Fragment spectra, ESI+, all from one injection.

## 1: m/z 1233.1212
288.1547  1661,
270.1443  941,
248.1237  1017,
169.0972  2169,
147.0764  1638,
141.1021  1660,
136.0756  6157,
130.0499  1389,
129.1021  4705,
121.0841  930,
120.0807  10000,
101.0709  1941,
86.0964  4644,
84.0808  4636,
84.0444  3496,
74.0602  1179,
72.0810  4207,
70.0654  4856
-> Low-mass fragments fit 169.0972 C8H13N2O2+, 147.0764 C5H11N2O3+, 141.1021 C7H13N2O+, 136.0756 C8H10NO+, 130.0499 C5H8NO3+, 129.1021 C6H13N2O+, 120.0807 C8H10N+, 101.0709 C4H9N2O+, 86.0964 C5H12N+, 84.0808 C5H10N+, 84.0444 C4H6NO+, 74.0602 C3H8NO+, 72.0810 C4H10N+, 70.0654 C4H8N+. Often a marker: 136.0756 (tyrosine immonium), 120.0807 (phenylalanine immonium), 86.0964 (leucine or isoleucine immonium); isomers are possible. Eluted at 382 s.

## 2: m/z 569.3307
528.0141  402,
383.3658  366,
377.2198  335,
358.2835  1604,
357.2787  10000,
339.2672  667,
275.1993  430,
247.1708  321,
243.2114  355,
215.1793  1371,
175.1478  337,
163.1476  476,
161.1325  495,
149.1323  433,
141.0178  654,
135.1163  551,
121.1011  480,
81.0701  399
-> [M+H]+ of C30H48O10; probably CC(CCC(=O)O)C1CCC2C3C(O)CC4CC(OC5OC(C(=O)O)C(O)C(O)C5O)CCC4(C)C3CCC12C or a near isomer. Class: Steroids and steroid derivatives. Eluted at 383 s.
Peak assignments: 121.1011 C9H13+ | 135.1163 C10H15+ | 141.0178 C6H5O4+ | 149.1323 C11H17+ | 161.1325 C12H17+ | 163.1476 C12H19+ | 215.1793 C16H23+ | 275.1993 C18H27O2+ | 339.2672 C24H35O+ | 357.2787 C24H37O2+

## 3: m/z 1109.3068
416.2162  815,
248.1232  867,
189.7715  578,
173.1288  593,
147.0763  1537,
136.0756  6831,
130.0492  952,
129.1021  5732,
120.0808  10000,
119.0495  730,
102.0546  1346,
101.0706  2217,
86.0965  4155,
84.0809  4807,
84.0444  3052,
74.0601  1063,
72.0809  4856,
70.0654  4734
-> Low-mass fragments fit 173.1288 C8H17N2O2+, 147.0763 C5H11N2O3+, 136.0756 C8H10NO+, 130.0492 C5H8NO3+, 129.1021 C6H13N2O+, 120.0808 C8H10N+, 102.0546 C4H8NO2+, 101.0706 C4H9N2O+, 86.0965 C5H12N+, 84.0809 C5H10N+, 84.0444 C4H6NO+, 74.0601 C3H8NO+, 72.0809 C4H10N+, 70.0654 C4H8N+. Often a marker: 136.0756 (tyrosine immonium), 120.0808 (phenylalanine immonium), 86.0965 (leucine or isoleucine immonium); isomers are possible. Eluted at 386 s.

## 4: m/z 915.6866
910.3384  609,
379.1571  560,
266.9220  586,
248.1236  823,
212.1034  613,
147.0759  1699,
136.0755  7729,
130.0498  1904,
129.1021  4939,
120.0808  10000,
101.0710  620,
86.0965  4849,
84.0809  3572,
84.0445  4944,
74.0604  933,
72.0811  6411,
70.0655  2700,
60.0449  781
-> Likely the lipid CAR 18:1;O2 (C25H47NO6, [2M+H]+). Another ion of the same compound would help confirm this. Eluted at 392 s.
Peak assignments: 60.0449 C2H6NO+ | 70.0655 C4H8N+ | 72.0811 C4H10N+ | 74.0604 C3H8NO+ | 84.0445 C4H6NO+ | 84.0809 C5H10N+ | 86.0965 C5H12N+ | 101.0710 C4H9N2O+ | 120.0808 C8H10N+ | 129.1021 C6H13N2O+ | 130.0498 C5H8NO3+ | 136.0755 C8H10NO+ | 147.0759 C5H11N2O3+ | 379.1571 C11H27N2O12+

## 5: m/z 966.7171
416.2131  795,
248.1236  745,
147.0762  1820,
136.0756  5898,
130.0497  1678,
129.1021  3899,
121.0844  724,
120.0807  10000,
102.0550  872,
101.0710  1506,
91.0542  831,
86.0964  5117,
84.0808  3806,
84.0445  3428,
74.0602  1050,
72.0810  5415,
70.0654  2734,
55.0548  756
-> Low-mass fragments fit 147.0762 C5H11N2O3+, 136.0756 C8H10NO+, 130.0497 C5H8NO3+, 129.1021 C6H13N2O+, 120.0807 C8H10N+, 102.0550 C4H8NO2+, 101.0710 C4H9N2O+, 91.0542 C7H7+, 86.0964 C5H12N+, 84.0808 C5H10N+, 84.0445 C4H6NO+, 74.0602 C3H8NO+, 72.0810 C4H10N+, 70.0654 C4H8N+, 55.0548 C4H7+. Often a marker: 136.0756 (tyrosine immonium), 120.0807 (phenylalanine immonium), 86.0964 (leucine or isoleucine immonium); isomers are possible. Eluted at 394 s.

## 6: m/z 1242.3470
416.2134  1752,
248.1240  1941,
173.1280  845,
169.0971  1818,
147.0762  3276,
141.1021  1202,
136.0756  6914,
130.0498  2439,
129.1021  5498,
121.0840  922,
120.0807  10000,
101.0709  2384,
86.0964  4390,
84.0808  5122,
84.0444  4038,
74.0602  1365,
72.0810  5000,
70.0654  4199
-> Low-mass fragments fit 169.0971 C8H13N2O2+, 147.0762 C5H11N2O3+, 141.1021 C7H13N2O+, 136.0756 C8H10NO+, 130.0498 C5H8NO3+, 129.1021 C6H13N2O+, 120.0807 C8H10N+, 101.0709 C4H9N2O+, 86.0964 C5H12N+, 84.0808 C5H10N+, 84.0444 C4H6NO+, 74.0602 C3H8NO+, 72.0810 C4H10N+, 70.0654 C4H8N+. Often a marker: 136.0756 (tyrosine immonium), 120.0807 (phenylalanine immonium), 86.0964 (leucine or isoleucine immonium); isomers are possible. Eluted at 397 s.

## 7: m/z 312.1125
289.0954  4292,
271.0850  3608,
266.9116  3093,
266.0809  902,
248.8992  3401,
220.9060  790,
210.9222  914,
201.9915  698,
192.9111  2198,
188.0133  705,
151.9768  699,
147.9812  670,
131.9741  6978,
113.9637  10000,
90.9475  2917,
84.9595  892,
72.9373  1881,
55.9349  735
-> Reads as iron adduct ion (FeC13H24N2O3+). Eluted at 409 s.

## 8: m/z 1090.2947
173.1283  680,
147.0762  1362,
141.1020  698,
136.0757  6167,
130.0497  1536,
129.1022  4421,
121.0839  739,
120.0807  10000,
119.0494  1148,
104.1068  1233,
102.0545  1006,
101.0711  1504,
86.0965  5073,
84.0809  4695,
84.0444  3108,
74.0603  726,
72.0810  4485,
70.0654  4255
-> Low-mass fragments fit 173.1283 C8H17N2O2+, 147.0762 C5H11N2O3+, 141.1020 C7H13N2O+, 136.0757 C8H10NO+, 130.0497 C5H8NO3+, 129.1022 C6H13N2O+, 120.0807 C8H10N+, 104.1068 C5H14NO+, 102.0545 C4H8NO2+, 101.0711 C4H9N2O+, 86.0965 C5H12N+, 84.0809 C5H10N+, 84.0444 C4H6NO+, 74.0603 C3H8NO+, 72.0810 C4H10N+, 70.0654 C4H8N+. Often a marker: 136.0757 (tyrosine immonium), 120.0807 (phenylalanine immonium), 86.0965 (leucine or isoleucine immonium); isomers are possible. Eluted at 410 s.

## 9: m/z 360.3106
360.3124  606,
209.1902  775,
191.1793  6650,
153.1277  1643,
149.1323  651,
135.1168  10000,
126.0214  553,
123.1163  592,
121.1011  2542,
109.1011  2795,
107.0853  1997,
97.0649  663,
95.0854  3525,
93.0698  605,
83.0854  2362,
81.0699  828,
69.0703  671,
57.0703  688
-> Best ion formula, uncertain: C20H42NO4+. Eluted at 412 s.
Ranked candidates for C20H38O4 [M+NH4]+: 3-hexanoyloxytetradecanoic acid, CCCCCCCCCCCC(CC(=O)O)OC(=O)CCCCC, p=0.06 | 8-hexanoyloxytetradecanoic acid, CCCCCCC(CCCCCCC(=O)O)OC(=O)CCCCC, p=0.04 | not listed, p=0.90
Peak assignments: 57.0703 C4H9+ | 69.0703 C5H9+ | 81.0699 C6H9+ | 83.0854 C6H11+ | 93.0698 C7H9+ | 95.0854 C7H11+ | 97.0649 C6H9O+ | 107.0853 C8H11+ | 109.1011 C8H13+ | 121.1011 C9H13+ | 123.1163 C9H15+ | 135.1168 C10H15+ | 149.1323 C11H17+ | 153.1277 C10H17O+ | 191.1793 C14H23+ | 360.3124 C20H42NO4+ (precursor)

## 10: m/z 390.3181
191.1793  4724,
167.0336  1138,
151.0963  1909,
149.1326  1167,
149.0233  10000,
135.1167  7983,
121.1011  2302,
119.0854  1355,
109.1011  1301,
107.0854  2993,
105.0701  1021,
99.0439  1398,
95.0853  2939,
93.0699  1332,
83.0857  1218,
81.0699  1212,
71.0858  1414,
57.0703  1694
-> Low-mass fragments fit 149.1326 C11H17+, 135.1167 C10H15+, 121.1011 C9H13+, 119.0854 C9H11+, 109.1011 C8H13+, 107.0854 C8H11+, 105.0701 C8H9+, 99.0439 C5H7O2+, 95.0853 C7H11+, 93.0699 C7H9+, 83.0857 C6H11+, 81.0699 C6H9+, 71.0858 C5H11+, 57.0703 C4H9+. Eluted at 416 s.

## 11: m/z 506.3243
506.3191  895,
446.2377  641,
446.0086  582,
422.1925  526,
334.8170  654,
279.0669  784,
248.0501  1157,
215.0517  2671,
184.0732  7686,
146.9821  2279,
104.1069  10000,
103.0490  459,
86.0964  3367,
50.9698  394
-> C25H49NO7P+; most likely C25H48NO7P as [M+H]+. No structure assigned. Class: Glycerophospholipids. Eluted at 421 s.
Peak assignments: 86.0964 C5H12N+ | 104.1069 C5H14NO+ | 184.0732 C5H15NO4P+ | 506.3191 C25H49NO7P+ (precursor)

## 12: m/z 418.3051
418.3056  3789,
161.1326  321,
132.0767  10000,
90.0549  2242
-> Low-mass fragments fit 90.0549 C3H8NO2+. Tentative formulas, best first: C24H40N3O3+ (77% of fragment height). Eluted at 422 s.

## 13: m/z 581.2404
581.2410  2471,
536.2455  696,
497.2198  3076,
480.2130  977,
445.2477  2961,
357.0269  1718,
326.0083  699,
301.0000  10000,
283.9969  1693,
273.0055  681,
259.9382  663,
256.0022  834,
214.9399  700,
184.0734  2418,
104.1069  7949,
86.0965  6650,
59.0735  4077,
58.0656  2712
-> Low-mass fragments fit 104.1069 C5H14NO+, 86.0965 C5H12N+, 58.0656 C3H8N+. Often a marker: 104.1069 (choline); isomers are possible. Eluted at 428 s.

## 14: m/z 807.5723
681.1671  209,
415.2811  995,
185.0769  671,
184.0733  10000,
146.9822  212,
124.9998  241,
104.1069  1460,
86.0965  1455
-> Low-mass fragments fit 104.1069 C5H14NO+, 86.0965 C5H12N+. Eluted at 429 s.

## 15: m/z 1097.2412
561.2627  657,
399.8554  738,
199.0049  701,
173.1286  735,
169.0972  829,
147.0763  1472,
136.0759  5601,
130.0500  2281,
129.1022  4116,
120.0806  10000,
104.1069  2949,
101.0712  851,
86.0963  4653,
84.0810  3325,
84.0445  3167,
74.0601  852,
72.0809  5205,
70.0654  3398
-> Low-mass fragments fit 173.1286 C8H17N2O2+, 169.0972 C8H13N2O2+, 147.0763 C5H11N2O3+, 136.0759 C8H10NO+, 130.0500 C5H8NO3+, 129.1022 C6H13N2O+, 120.0806 C8H10N+, 104.1069 C5H14NO+, 101.0712 C4H9N2O+, 86.0963 C5H12N+, 84.0810 C5H10N+, 84.0445 C4H6NO+, 74.0601 C3H8NO+, 72.0809 C4H10N+, 70.0654 C4H8N+. Often a marker: 136.0759 (tyrosine immonium), 120.0806 (phenylalanine immonium), 104.1069 (choline); isomers are possible. Eluted at 431 s.

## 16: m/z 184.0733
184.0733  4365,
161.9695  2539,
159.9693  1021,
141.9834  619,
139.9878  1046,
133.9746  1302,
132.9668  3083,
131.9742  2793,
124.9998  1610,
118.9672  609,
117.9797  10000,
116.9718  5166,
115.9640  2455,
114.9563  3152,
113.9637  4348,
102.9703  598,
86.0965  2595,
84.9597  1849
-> The ion is C5H15NO4P+. Some main peaks are unassigned, so the spectrum may be mixed. Eluted at 439 s.

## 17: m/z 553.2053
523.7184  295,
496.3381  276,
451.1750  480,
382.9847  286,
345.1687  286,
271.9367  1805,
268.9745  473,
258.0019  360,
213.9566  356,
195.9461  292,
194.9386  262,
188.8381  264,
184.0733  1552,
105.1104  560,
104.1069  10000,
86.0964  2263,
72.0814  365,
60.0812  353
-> Low-mass fragments fit 104.1069 C5H14NO+, 86.0964 C5H12N+. Often a marker: 104.1069 (choline); isomers are possible. Eluted at 444 s.

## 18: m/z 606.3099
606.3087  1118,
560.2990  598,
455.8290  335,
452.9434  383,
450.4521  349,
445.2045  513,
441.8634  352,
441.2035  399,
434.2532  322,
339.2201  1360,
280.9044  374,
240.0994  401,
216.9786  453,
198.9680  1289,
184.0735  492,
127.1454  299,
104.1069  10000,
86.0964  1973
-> Low-mass fragments fit 104.1069 C5H14NO+, 86.0964 C5H12N+. Often a marker: 104.1069 (choline); isomers are possible. Eluted at 452 s.

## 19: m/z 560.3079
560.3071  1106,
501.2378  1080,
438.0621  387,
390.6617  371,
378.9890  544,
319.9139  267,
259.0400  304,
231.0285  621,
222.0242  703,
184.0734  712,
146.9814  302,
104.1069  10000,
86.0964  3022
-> Likely the lipid LPC 18:1 (C26H52NO7P, [M+K]+). Eluted at 456 s.
Peak assignments: 86.0964 C5H12N+ | 104.1069 C5H14NO+ | 501.2378 C23H43KO7P+ | 560.3071 C26H52KNO7P+ (precursor)

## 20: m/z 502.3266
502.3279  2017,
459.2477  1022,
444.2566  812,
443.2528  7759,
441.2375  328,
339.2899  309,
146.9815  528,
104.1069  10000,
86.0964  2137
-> C24H50NNaO6P+; most likely C24H50NO6P as [M+Na]+. No structure assigned. Class: Glycerophospholipids. Eluted at 459 s.
Peak assignments: 86.0964 C5H12N+ | 104.1069 C5H14NO+ | 146.9815 C2H5NaO4P+ | 443.2528 C21H41NaO6P+ | 502.3279 C24H50NNaO6P+ (precursor)

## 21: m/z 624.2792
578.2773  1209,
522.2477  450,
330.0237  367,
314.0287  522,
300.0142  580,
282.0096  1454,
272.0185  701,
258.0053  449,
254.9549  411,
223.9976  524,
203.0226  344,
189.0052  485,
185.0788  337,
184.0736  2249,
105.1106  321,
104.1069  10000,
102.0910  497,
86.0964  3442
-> Low-mass fragments fit 104.1069 C5H14NO+, 86.0964 C5H12N+. Often a marker: 104.1069 (choline); isomers are possible. Eluted at 459 s.

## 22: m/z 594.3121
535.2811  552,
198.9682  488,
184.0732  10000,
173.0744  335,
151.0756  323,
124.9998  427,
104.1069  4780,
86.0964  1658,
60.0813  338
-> Low-mass fragments fit 104.1069 C5H14NO+, 86.0964 C5H12N+. Often a marker: 104.1069 (choline); isomers are possible. Eluted at 466 s.

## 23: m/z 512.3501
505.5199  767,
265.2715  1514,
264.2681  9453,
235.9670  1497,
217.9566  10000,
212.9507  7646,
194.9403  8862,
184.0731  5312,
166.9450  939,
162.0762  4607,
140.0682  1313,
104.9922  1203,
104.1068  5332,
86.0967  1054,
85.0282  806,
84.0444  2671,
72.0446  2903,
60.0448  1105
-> Low-mass fragments fit 162.0762 C6H12NO4+, 104.1068 C5H14NO+, 86.0967 C5H12N+, 85.0282 C4H5O2+, 84.0444 C4H6NO+, 72.0446 C3H6NO+, 60.0448 C2H6NO+. Often a marker: 104.1068 (choline), 84.0444 (glutamate or glutamine fragment); isomers are possible. Eluted at 471 s.

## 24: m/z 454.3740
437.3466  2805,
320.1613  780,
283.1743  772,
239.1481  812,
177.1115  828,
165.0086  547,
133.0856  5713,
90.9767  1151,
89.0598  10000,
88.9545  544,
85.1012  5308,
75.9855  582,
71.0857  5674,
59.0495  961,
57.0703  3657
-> Tentatively CCCCCCCCCCCOCCOCCOCCOCCOCCOCCO or a related isomer (C23H48O7, [M+NH4]+). Class: Organooxygen compounds. Eluted at 480 s.
Ranked candidates for C23H48O7 [M+NH4]+: CCCCCCCCCCCOCCOCCOCCOCCOCCOCCO, p=0.66 | not listed, p=0.34
Peak assignments: 57.0703 C4H9+ | 59.0495 C3H7O+ | 71.0857 C5H11+ | 85.1012 C6H13+ | 89.0598 C4H9O2+ | 133.0856 C6H13O3+ | 177.1115 C8H17O4+ | 239.1481 C10H23O6+ | 283.1743 C12H27O7+ | 437.3466 C23H49O7+

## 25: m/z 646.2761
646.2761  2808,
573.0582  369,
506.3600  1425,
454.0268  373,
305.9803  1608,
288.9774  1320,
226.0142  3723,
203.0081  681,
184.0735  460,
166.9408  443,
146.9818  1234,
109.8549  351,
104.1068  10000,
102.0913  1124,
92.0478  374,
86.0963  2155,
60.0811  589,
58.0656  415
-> Low-mass fragments fit 104.1068 C5H14NO+, 102.0913 C5H12NO+, 86.0963 C5H12N+, 60.0811 C3H10N+. Often a marker: 104.1068 (choline); isomers are possible. Eluted at 482 s.

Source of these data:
Species: Homo sapiens
MS platform: Q Exactive
Sample metadata: material: serum (NIST SRM 1950); dose: dilution factor 1; method: Luna 1.6 um C18 PS; extract: 80% ethanol
Project: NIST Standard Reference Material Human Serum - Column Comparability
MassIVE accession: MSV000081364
